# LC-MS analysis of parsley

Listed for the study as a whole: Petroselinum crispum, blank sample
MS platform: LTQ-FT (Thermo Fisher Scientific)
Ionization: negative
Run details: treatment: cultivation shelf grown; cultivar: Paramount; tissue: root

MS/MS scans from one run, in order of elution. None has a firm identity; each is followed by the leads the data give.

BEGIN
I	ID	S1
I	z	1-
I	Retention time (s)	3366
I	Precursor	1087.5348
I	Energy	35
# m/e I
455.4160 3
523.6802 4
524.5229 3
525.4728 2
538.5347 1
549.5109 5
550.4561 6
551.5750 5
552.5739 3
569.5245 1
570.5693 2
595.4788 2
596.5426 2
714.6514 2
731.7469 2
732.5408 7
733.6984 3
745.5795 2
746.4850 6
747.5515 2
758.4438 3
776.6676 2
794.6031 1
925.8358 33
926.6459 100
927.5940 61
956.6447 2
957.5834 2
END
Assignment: Ion formula probably C53H83O23-. This ion alone may not settle the call. Some main peaks are unassigned, so the spectrum may be mixed.

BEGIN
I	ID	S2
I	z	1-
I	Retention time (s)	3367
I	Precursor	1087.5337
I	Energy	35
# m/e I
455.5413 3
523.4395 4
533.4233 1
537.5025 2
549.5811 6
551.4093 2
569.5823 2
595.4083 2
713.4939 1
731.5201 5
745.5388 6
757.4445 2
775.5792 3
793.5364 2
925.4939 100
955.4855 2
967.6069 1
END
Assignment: Ion formula probably C53H83O23-. This ion alone may not settle the call.
Peaks: 745.5388: C48H73O6- | 925.4939: C51H73O15- loss of C2H10O8

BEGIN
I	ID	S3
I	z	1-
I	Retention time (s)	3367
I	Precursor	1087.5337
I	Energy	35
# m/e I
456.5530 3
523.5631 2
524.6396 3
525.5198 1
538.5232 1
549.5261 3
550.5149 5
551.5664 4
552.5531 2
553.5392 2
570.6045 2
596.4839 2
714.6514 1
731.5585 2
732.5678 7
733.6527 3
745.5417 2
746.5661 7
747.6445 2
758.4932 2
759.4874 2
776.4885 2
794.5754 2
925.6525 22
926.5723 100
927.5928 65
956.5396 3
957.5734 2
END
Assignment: Ion formula probably C53H83O23-. This ion alone may not settle the call. Some main peaks are unassigned, so the spectrum may be mixed.

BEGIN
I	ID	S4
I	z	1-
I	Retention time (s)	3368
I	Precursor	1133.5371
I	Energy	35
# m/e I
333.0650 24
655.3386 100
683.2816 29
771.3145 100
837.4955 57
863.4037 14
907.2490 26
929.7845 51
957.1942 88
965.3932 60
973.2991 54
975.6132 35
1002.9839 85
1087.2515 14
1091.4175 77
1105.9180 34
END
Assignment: Ion formula probably C54H85O25-. This scan alone may not settle the call. Some main peaks are unassigned, so the spectrum may be mixed.

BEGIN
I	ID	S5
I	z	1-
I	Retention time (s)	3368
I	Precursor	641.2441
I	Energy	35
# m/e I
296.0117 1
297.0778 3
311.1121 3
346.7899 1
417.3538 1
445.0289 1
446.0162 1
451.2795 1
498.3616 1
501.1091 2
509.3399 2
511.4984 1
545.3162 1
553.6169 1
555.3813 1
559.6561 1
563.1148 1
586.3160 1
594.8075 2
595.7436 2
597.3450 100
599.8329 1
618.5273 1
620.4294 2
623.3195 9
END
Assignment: Ion formula probably C30H41O15-. Some main peaks are unassigned, so the spectrum may be mixed.

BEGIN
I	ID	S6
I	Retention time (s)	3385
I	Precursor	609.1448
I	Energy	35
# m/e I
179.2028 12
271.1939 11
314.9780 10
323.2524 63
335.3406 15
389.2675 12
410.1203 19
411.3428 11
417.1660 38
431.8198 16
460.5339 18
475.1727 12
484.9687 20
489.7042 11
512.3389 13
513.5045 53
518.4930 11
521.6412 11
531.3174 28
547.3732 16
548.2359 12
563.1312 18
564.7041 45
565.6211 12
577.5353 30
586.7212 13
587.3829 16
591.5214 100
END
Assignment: Ion formula probably C27H29O16-. Some main peaks are unassigned, so the spectrum may be mixed.

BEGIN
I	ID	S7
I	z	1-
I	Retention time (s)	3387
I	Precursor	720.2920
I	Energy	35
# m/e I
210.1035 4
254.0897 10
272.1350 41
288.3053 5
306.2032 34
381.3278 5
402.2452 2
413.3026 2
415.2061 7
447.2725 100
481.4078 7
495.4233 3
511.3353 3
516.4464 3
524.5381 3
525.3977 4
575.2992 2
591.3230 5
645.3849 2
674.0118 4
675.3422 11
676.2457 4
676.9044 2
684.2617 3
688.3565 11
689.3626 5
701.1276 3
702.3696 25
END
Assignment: Candidate ion formulas, none certain: C41H42N3O9-, score 0.24. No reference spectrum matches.

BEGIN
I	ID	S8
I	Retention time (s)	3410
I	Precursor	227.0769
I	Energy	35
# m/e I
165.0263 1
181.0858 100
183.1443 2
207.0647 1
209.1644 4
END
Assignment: Ion formula C7H15O8-; adduct and structure open. This ion alone may not settle the call. Some main peaks are unassigned, so the spectrum may be mixed.
